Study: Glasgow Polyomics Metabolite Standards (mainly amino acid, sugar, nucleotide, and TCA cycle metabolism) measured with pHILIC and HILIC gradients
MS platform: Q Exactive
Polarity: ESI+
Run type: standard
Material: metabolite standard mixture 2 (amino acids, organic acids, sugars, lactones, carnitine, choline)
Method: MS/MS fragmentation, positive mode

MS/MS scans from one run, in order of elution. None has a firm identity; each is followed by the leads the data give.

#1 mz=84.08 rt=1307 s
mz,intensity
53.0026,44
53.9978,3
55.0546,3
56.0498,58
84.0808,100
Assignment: Low-mass fragments fit 56.0498 C3H6N+.

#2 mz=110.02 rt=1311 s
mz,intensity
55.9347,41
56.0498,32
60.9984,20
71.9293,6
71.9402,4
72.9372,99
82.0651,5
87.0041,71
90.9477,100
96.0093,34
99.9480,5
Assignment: Likely inorganic or metal-containing ion.

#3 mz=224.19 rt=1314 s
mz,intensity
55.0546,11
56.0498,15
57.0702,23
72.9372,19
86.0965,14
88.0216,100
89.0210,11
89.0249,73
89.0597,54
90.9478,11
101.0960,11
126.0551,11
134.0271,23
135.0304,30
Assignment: No confident match or formula.
